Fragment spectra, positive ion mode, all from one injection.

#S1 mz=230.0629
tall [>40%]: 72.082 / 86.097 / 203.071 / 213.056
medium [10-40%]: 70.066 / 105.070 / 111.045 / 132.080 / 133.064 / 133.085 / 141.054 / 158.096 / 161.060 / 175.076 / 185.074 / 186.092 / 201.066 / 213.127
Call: Low-mass fragments fit 72.082 C4H10N+, 70.066 C4H8N+. Retention time: 577 s.

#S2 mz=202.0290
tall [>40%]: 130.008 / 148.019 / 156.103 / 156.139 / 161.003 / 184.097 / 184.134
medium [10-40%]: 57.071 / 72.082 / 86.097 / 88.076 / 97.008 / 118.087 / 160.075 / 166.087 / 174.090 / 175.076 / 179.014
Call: No confident match or formula. Retention time: 584 s.

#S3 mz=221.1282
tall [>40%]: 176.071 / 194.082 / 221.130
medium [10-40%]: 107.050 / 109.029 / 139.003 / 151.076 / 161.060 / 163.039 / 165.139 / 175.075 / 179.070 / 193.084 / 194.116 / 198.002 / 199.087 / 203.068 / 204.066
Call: Composition C12H17N2O2+; not identified further. Retention time: 584 s.

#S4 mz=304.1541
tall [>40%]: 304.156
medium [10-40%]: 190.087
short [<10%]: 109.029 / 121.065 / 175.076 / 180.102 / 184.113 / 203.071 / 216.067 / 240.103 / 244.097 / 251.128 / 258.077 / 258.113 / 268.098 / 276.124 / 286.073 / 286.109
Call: Ion formula probably C17H22NO4+. Retention time: 582 s.
Assigned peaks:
  109.029: C6H5O2+ (loss of C11H17NO2)
  121.065: C8H9O+ (loss of C9H13NO3)
  175.076: C11H11O2+ (loss of C6H11NO2)
  180.102: C10H14NO2+ (loss of C7H8O2)
  184.113: C13H14N+ (loss of C4H8O4)
  190.087: C11H12NO2+ (loss of C6H10O2)
  203.071: C12H11O3+ (loss of C5H11NO)
  216.067: C12H10NO3+ (loss of C5H12O)
  240.103: C15H14NO2+ (loss of C2H8O2)
  258.113: C15H16NO3+ (loss of C2H6O)
  276.124: C15H18NO4+ (loss of C2H4)
  304.156: precursor

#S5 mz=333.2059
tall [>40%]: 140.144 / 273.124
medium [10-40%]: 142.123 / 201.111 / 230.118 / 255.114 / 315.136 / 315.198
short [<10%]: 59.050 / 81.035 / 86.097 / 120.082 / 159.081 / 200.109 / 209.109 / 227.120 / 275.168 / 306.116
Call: Precursor loses H2O to 315.198. Low-mass fragments fit 142.123 C8H16NO+, 140.144 C9H18N+, 120.082 C8H10N+. Retention time: 578 s.

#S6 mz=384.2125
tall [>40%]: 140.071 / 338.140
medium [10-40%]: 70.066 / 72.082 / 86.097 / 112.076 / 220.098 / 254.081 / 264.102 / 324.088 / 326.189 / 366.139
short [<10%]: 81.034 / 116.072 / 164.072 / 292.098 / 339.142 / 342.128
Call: Low-mass fragments fit 140.071 C7H10NO2+, 116.072 C5H10NO2+, 112.076 C6H10NO+, 86.097 C5H12N+, 81.034 C5H5O+, 72.082 C4H10N+, 70.066 C4H8N+. Commonly read as 86.097 (leucine or isoleucine immonium), though other structures fit. Retention time: 582 s.

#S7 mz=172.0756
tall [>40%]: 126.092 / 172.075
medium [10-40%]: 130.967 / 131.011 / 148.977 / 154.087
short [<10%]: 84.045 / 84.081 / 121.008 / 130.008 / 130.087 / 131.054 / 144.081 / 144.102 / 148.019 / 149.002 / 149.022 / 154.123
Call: Ion formula probably C11H10NO+. The call may need more than this one scan. Retention time: 583 s.

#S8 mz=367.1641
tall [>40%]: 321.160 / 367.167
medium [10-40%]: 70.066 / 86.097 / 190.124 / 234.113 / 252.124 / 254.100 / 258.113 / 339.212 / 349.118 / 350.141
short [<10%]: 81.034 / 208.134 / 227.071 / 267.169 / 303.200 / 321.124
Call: Ion formula probably C21H23N2O4+. This scan alone may not settle the call. Retention time: 576 s.
Assigned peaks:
  70.066: C4H8N+
  81.034: C5H5O+
  86.097: C5H12N+
  190.124: C12H16NO+ (loss of C9H7NO3)
  208.134: C12H18NO2+ (loss of C9H5NO2)
  227.071: C14H11O3+ (loss of C7H12N2O)
  234.113: C13H16NO3+ (loss of C8H7NO)
  252.124: C13H18NO4+ (loss of C8H5N)
  258.113: C15H16NO3+ (loss of C6H7NO)
  321.124: C19H17N2O3+ (loss of C2H6O)
  321.160: C20H21N2O2+ (loss of CH2O2)
  350.141: C21H20NO4+ (loss of NH3)
  367.167: precursor

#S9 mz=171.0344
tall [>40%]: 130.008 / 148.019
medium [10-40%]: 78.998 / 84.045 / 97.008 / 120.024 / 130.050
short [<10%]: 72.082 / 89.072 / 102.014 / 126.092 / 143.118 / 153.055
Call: Low-mass fragments fit 84.045 C4H6NO+. Commonly read as 84.045 (glutamate or glutamine fragment), though other structures fit. Retention time: 584 s.

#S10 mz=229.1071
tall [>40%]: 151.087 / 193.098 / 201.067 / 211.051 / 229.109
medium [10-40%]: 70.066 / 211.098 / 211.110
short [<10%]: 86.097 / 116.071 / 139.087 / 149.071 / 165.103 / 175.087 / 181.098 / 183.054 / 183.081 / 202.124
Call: Precursor loses H2O to 211.098. Low-mass fragments fit 165.103 C9H13N2O+, 151.087 C8H11N2O+, 139.087 C7H11N2O+, 86.097 C5H12N+, 70.066 C4H8N+. Commonly read as 70.066 (proline immonium), though other structures fit. Retention time: 583 s.

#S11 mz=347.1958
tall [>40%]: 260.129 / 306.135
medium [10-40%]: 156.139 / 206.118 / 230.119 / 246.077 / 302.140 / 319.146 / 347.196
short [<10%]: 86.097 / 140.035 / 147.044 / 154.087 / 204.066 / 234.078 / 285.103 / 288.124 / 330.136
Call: Likely metal adduct ion. Retention time: 578 s.

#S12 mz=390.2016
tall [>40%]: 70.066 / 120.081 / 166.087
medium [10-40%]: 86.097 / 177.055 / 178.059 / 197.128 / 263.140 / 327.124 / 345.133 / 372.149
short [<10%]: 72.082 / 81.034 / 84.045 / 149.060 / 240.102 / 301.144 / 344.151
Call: Ion formula probably C20H28N3O5+. Retention time: 578 s.
Assigned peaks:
  70.066: C4H8N+
  72.082: C4H10N+
  81.034: C5H5O+
  84.045: C4H6NO+
  86.097: C5H12N+
  120.081: C8H10N+
  149.060: C9H9O2+
  166.087: C9H12NO2+
  177.055: C10H9O3+
  240.102: C15H14NO2+ (loss of C5H14N2O3)
  263.140: C14H19N2O3+ (loss of C6H9NO2)
  301.144: C18H21O4+ (loss of C2H7N3O)
  344.151: C19H22NO5+ (loss of CH6N2)

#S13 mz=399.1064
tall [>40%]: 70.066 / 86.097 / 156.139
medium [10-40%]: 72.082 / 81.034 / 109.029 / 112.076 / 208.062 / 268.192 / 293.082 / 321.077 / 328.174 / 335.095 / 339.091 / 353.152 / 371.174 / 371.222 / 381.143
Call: Low-mass fragments fit 156.139 C9H18NO+, 112.076 C6H10NO+, 109.029 C6H5O2+, 86.097 C5H12N+, 81.034 C5H5O+, 72.082 C4H10N+. Commonly read as 86.097 (leucine or isoleucine immonium), though other structures fit. Retention time: 579 s.

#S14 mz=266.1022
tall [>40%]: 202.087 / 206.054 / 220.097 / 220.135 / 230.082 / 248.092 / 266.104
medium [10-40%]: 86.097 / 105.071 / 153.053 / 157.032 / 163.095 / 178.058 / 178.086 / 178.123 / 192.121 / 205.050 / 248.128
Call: Ion C13H16NO5+, likely [M+H]+ of C13H15NO5; structure open. Retention time: 579 s.
Assigned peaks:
  86.097: C5H12N+ (loss of C8H4O5)
  105.071: C8H9+ (loss of C5H7NO5)
  178.086: C10H12NO2+ (loss of C3H4O3)
  178.123: C11H16NO+ (loss of C2O4)
  202.087: C12H12NO2+ (loss of CH2O2 + H2O)
  205.050: C11H9O4+ (loss of C2H7NO)
  220.097: C12H14NO3+ (loss of CH2O2)
  230.082: C13H12NO3+ (loss of 2 H2O)
  248.092: C13H14NO4+ (loss of H2O)
  266.104: precursor

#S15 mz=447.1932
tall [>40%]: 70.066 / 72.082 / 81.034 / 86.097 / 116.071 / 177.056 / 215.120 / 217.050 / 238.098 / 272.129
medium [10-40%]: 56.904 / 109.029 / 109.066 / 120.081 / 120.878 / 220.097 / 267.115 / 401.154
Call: Precursor loses C2H6O to 401.154. Low-mass fragments fit 120.081 C8H10N+, 116.071 C5H10NO2+, 109.029 C6H5O2+, 86.097 C5H12N+, 81.034 C5H5O+, 72.082 C4H10N+, 70.066 C4H8N+. Commonly read as 120.081 (phenylalanine immonium), 86.097 (leucine or isoleucine immonium), 70.066 (proline immonium), though other structures fit. Retention time: 581 s.

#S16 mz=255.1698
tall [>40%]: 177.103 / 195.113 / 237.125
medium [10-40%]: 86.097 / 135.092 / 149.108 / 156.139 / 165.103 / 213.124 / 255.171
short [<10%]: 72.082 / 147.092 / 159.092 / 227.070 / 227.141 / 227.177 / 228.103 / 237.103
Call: Ion formula probably C13H23N2O3+. Retention time: 577 s.
Assigned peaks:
  72.082: C4H10N+ (loss of C9H13NO3)
  86.097: C5H12N+ (loss of C8H11NO3)
  135.092: C8H11N2+ (loss of C5H12O3)
  149.108: C9H13N2+ (loss of C4H10O3)
  156.139: C9H18NO+ (loss of C4H5NO2)
  159.092: C10H11N2+ (loss of C3H12O3)
  165.103: C9H13N2O+ (loss of C4H10O2)
  177.103: C10H13N2O+ (loss of C3H10O2)
  195.113: C10H15N2O2+ (loss of C3H8O)
  213.124: C10H17N2O3+ (loss of C3H6)
  227.141: C11H19N2O3+ (loss of C2H4)
  227.177: C12H23N2O2+ (loss of CO)
  255.171: precursor

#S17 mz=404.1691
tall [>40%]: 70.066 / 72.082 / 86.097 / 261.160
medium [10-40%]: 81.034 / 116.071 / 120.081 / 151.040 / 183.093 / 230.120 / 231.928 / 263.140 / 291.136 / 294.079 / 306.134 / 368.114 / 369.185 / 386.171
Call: Low-mass fragments fit 120.081 C8H10N+, 116.071 C5H10NO2+, 86.097 C5H12N+, 81.034 C5H5O+, 72.082 C4H10N+, 70.066 C4H8N+. Commonly read as 120.081 (phenylalanine immonium), 86.097 (leucine or isoleucine immonium), 70.066 (proline immonium), though other structures fit. Retention time: 584 s.

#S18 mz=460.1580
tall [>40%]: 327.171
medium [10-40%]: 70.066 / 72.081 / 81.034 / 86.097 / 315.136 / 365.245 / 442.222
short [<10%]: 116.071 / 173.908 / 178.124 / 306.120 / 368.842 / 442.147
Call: Low-mass fragments fit 116.071 C5H10NO2+, 86.097 C5H12N+, 81.034 C5H5O+, 72.081 C4H10N+, 70.066 C4H8N+. Commonly read as 86.097 (leucine or isoleucine immonium), 70.066 (proline immonium), though other structures fit. Retention time: 580 s.

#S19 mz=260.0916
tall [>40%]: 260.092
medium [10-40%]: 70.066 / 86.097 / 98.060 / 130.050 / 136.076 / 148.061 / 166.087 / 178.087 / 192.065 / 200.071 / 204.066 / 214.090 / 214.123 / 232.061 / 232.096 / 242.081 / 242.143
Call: Composition C14H14NO4+; not identified further. Retention time: 580 s.

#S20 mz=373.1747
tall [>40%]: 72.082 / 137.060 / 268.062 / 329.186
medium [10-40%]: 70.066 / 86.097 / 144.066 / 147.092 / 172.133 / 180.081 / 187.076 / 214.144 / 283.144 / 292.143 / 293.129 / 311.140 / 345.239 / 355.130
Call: Tentative formulas, best first: C20H25N2O5+, score 0.34. Precursor loses CO2 to 329.186. Low-mass fragments fit 147.092 C9H11N2+, 144.066 C6H10NO3+, 86.097 C5H12N+, 72.082 C4H10N+, 70.066 C4H8N+. Commonly read as 86.097 (leucine or isoleucine immonium), 70.066 (proline immonium), though other structures fit. Retention time: 579 s.

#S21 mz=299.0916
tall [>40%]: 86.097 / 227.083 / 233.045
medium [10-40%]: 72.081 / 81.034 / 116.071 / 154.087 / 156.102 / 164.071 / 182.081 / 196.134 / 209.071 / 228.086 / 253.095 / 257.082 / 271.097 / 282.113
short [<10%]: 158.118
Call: Precursor loses CO to 271.097, C2H2O to 257.082. Low-mass fragments fit 156.102 C8H14NO2+, 154.087 C8H12NO2+, 116.071 C5H10NO2+, 86.097 C5H12N+, 81.034 C5H5O+, 72.081 C4H10N+. Commonly read as 86.097 (leucine or isoleucine immonium), though other structures fit. Retention time: 578 s.

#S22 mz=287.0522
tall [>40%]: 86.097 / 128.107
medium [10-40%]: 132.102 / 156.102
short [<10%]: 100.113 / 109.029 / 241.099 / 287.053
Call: Tentative formulas, best first: C11H15N2O3S2+, score 0.35. Low-mass fragments fit 86.097 C5H12N+. Commonly read as 86.097 (leucine or isoleucine immonium), though other structures fit. Retention time: 581 s.

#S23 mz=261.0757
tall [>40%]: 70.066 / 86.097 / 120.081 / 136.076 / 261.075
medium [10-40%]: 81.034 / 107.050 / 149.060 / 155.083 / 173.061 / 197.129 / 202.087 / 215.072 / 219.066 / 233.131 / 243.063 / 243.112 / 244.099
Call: Precursor loses C2H2O to 219.066, CH2O2 to 215.072. Low-mass fragments fit 155.083 C7H11N2O2+, 107.050 C7H7O+, 86.097 C5H12N+, 81.034 C5H5O+, 70.066 C4H8N+. Commonly read as 86.097 (leucine or isoleucine immonium), 70.066 (proline immonium), though other structures fit. Retention time: 578 s.

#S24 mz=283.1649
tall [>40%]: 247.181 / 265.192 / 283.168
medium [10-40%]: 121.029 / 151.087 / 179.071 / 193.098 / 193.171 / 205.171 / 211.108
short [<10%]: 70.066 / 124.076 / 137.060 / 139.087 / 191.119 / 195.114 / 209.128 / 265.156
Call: Low-mass fragments fit 70.066 C4H8N+. Retention time: 578 s.

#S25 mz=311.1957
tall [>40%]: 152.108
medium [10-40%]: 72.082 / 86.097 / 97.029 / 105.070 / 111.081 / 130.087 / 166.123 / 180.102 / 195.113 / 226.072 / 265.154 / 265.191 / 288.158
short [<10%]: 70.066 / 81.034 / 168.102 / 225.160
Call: Ion formula probably C16H27N2O4+. Retention time: 577 s.
Assigned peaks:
  70.066: C4H8N+
  72.082: C4H10N+
  81.034: C5H5O+
  86.097: C5H12N+
  97.029: C5H5O2+
  105.070: C8H9+
  111.081: C7H11O+
  130.087: C6H12NO2+ (loss of C10H15NO2)
  152.108: C9H14NO+ (loss of C7H13NO3)
  166.123: C10H16NO+ (loss of C6H11NO3)
  168.102: C9H14NO2+ (loss of C7H13NO2)
  180.102: C10H14NO2+ (loss of C6H13NO2)
  195.113: C10H15N2O2+ (loss of C6H12O2)

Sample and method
Source given for the study: cereal vinegar sediment (food)
MS platform: Q Exactive HF-X
Preparation in this study: 100 mg sediment extracted with 80% methanol containing 2-chlorophenylalanine, bead grinding, ultrasonication, centrifugation, 0.22 um filtration. Vanquish UHPLC, HSS T3 column, Q Exactive HF-X, positive mode, DDA HCD.
Sample metadata: material: cereal vinegar sediment; extract: 80% methanol; method: positive mode, HSS T3, Q Exactive HF-X
Dataset: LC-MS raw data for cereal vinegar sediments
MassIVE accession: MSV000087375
